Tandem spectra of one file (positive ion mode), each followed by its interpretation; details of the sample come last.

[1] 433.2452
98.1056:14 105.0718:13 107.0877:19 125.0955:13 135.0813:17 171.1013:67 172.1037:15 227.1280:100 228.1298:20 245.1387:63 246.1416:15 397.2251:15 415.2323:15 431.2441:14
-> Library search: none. Tentative formulas, best first: C22H33N4O5+, score 0.11. Losses from the precursor: 2 H2O to 397.2251. By mass alone: 135.0813 C9H11O+. Eluted at 4.4 min.

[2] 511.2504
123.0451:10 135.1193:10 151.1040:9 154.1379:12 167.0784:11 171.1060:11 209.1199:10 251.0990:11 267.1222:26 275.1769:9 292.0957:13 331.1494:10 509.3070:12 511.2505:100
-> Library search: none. No confident formula. Eluted at 4.4 min.

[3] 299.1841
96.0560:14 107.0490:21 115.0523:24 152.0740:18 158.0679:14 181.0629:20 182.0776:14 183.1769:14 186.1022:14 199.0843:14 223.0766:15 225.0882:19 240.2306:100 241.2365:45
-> Best ion formula, uncertain: C16H27O5+. A better scan would help confirm this. Some main peaks are unassigned, so the spectrum may be mixed. Eluted at 4.6 min.

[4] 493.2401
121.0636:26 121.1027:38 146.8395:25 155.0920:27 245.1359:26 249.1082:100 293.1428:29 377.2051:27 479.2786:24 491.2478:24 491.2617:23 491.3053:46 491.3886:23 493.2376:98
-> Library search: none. No confident formula. By mass alone: 155.0920 C6H11N4O+. Eluted at 4.7 min.

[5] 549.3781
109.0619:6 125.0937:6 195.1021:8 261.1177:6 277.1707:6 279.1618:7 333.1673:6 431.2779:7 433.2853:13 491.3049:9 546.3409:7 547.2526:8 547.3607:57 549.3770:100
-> Best ion formula, uncertain: C32H53O7+. Eluted at 4.9 min.

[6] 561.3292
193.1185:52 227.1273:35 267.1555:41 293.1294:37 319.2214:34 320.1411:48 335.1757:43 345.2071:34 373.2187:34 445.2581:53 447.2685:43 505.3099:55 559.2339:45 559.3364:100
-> Best ion formula, uncertain: C28H49O11+. A better scan would help confirm this. Some main peaks are unassigned, so the spectrum may be mixed. Eluted at 4.9 min.

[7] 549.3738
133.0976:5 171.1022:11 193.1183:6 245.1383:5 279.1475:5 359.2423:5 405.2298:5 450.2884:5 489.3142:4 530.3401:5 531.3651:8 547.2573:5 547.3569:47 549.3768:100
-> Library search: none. No confident formula. Losses from the precursor: H2O to 531.3651. By mass alone: 171.1022 C9H15O3+. Eluted at 4.9 min.

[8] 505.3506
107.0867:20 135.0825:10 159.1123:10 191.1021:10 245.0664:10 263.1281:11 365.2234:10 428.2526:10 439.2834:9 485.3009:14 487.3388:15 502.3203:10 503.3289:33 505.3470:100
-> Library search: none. No confident formula. Losses from the precursor: H2O to 487.3388. Eluted at 4.9 min.

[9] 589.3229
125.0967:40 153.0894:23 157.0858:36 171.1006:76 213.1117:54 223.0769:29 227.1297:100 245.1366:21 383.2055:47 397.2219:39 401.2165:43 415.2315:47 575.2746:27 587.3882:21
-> The ion is C29H49O12+. Likely class: Glycerolipids. Estimated probability 0.98. Eluted at 4.9 min.
Peak formulas, by exact mass: m/z 125.0967 C8H13O+; m/z 157.0858 C8H13O3+; m/z 171.1006 C9H15O3+; m/z 213.1117 C11H17O4+; m/z 383.2055 C20H31O7+; m/z 397.2219 C21H33O7+; m/z 401.2165 C20H33O8+; m/z 415.2315 C21H35O8+

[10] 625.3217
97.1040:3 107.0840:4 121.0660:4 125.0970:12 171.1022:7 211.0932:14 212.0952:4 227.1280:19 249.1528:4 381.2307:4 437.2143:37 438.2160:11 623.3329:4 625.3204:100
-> Best ion formula, uncertain: C30H50NaO12+. A better scan would help confirm this. Estimated probability 0.79. Eluted at 5.1 min.
Peak formulas, by exact mass: m/z 125.0970 C8H13O+; m/z 171.1022 C9H15O3+; m/z 211.0932 C9H16NaO4+; m/z 227.1280 C12H19O4+; m/z 625.3204 C30H50NaO12+ (precursor)

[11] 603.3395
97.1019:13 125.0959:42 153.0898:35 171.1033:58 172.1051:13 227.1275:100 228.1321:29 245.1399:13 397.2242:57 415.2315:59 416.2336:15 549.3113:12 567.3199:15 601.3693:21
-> Best ion formula, uncertain: C30H51O12+. A better scan would help confirm this. Estimated probability 0.81. Eluted at 5.1 min.
Peak formulas, by exact mass: m/z 97.1019 C7H13+; m/z 125.0959 C8H13O+; m/z 227.1275 C12H19O4+; m/z 397.2242 C21H33O7+; m/z 415.2315 C21H35O8+

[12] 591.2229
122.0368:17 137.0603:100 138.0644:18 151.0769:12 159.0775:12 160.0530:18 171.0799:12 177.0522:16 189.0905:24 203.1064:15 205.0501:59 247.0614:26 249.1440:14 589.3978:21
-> Best ion formula, uncertain: C31H36NaO10+. A better scan would help confirm this. Estimated probability 0.74. Eluted at 5.1 min.
Peak formulas, by exact mass: m/z 122.0368 C7H6O2+•; m/z 137.0603 C8H9O2+; m/z 159.0775 C9H12NaO+; m/z 171.0799 C12H11O+; m/z 177.0522 C8H10NaO3+; m/z 189.0905 C12H13O2+; m/z 203.1064 C13H15O2+; m/z 205.0501 C11H9O4+; m/z 247.0614 C13H11O5+

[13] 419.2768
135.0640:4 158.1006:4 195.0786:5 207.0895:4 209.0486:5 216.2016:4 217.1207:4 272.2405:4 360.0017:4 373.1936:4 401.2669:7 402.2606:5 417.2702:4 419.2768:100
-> Best ion formula, uncertain: C25H39O5+. A better scan would help confirm this. Eluted at 5.3 min.

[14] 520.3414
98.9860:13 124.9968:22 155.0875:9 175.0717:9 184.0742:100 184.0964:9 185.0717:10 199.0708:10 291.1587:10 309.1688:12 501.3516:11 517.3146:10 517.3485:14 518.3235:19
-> A weak lead: LPC 18:2, C26H50NO7P, [M+H]+. Estimated probability 0.58. Eluted at 5.4 min.
Peak formulas, by exact mass: m/z 184.0742 C5H15NO4P+; m/z 184.0964 C9H14NO3+

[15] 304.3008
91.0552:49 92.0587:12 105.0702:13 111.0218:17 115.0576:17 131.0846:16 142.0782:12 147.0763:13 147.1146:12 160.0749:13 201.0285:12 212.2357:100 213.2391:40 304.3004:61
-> The ion is C21H38N+. Eluted at 5.4 min.

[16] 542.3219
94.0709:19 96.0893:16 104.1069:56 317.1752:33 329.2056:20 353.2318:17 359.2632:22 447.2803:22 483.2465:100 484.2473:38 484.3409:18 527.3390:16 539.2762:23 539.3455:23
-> Best ion formula, uncertain: C26H50NNaO7P+. Eluted at 5.4 min.

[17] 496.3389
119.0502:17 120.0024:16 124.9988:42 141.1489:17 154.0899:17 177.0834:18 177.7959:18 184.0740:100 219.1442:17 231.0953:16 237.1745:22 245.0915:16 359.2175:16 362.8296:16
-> Best ion formula, uncertain: C24H51NO7P+. Eluted at 5.5 min.

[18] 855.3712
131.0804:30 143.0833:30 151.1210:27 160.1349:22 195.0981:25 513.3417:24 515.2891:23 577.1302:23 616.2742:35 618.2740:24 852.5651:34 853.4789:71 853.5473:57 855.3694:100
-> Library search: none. No confident formula. By mass alone: 131.0804 C5H11N2O2+. Eluted at 5.8 min.

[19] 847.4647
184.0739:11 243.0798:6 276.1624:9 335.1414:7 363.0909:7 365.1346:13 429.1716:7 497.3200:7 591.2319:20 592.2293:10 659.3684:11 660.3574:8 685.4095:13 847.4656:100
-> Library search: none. No confident formula. Losses from the precursor: C6H10O5 to 685.4095. Eluted at 6.0 min.

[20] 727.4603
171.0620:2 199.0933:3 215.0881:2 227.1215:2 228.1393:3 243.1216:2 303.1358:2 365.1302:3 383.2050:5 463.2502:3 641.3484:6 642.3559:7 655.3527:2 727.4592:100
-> Best ion formula, uncertain: C37H68NaO12+. Estimated probability 0.58. Eluted at 6.0 min.
Peak formulas, by exact mass: m/z 171.0620 C6H12NaO4+; m/z 199.0933 C8H16NaO4+; m/z 215.0881 C8H16NaO5+; m/z 463.2502 C20H40NaO10+; m/z 641.3484 C31H54NaO12+ (loss of C6H14); m/z 642.3559 C31H55NaO12+•; m/z 727.4592 C37H68NaO12+ (precursor)
Candidates for C37H68O12 [M+Na]+, with the chance of each: 29% CCCCCCCCCc1ccc(OCCOCCOCCOCCOCCOCCOCCOCCOCCOCCOCCO)cc1; 71% something else

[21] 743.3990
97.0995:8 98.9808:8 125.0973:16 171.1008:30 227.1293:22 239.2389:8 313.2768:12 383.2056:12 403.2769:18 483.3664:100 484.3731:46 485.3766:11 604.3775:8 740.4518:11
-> Probably PI 25:1;O2, C34H63O15P, as [M+H]+. Estimated probability 0.83. Eluted at 6.0 min.
Peak formulas, by exact mass: m/z 171.1008 C9H15O3+; m/z 383.2056 C20H31O7+; m/z 483.3664 C28H51O6+

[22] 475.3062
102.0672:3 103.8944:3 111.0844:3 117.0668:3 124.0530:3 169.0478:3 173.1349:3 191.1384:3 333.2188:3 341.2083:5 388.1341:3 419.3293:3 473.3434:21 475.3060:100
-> Best ion formula, uncertain: C28H43O6+. A better scan would help confirm this. Eluted at 6.1 min.

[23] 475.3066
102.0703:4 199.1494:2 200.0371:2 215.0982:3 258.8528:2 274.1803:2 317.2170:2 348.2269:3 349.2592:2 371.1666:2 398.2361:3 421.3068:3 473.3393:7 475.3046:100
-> Best ion formula, uncertain: C28H43O6+. A better scan would help confirm this. Eluted at 6.1 min.

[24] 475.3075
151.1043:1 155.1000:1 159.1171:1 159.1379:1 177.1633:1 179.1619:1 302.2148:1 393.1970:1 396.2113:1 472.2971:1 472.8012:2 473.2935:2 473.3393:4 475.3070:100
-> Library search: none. No confident formula. By mass alone: 159.1171 C12H15+. Eluted at 6.1 min.

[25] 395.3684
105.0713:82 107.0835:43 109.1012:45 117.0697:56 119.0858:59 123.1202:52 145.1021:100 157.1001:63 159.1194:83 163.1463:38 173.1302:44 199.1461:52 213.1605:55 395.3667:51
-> Best ion formula, uncertain: C29H47+. Some main peaks are unassigned, so the spectrum may be mixed. Eluted at 6.6 min.

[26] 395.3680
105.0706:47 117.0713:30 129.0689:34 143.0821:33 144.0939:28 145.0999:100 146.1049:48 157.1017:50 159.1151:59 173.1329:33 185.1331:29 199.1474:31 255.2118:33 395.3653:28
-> The ion is C29H47+. A better scan would help confirm this. Eluted at 6.6 min.

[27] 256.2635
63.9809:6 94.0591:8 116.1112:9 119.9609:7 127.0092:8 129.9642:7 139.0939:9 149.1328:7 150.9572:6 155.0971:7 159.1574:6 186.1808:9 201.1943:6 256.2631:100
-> Best ion formula, uncertain: C16H34NO+. A better scan would help confirm this. Eluted at 6.7 min.

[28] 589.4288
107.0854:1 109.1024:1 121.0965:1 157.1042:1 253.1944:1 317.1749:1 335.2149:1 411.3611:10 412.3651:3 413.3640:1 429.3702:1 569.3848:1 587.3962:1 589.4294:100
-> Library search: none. No confident formula. By mass alone: 121.0965 C4H13N2O2+, 107.0854 C8H11+. Eluted at 6.8 min.

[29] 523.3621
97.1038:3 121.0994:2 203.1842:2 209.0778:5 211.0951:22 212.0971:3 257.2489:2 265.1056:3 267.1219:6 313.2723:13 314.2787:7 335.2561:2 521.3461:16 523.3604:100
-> Best ion formula, uncertain: C28H52NaO7+. Eluted at 7.2 min.
Peak formulas, by exact mass: m/z 209.0778 C9H14NaO4+; m/z 257.2489 C16H33O2+; m/z 313.2723 C19H37O3+; m/z 523.3604 C28H52NaO7+ (precursor)

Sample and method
Species named by the depositors: Homo sapiens
Acquired on: maXis
Study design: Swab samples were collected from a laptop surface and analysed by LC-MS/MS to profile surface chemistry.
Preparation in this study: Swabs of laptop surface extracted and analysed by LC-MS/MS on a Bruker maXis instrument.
Sample: material: laptop surface swab; setting: laptop surface
Study: laptop v3
Keywords: Laptop
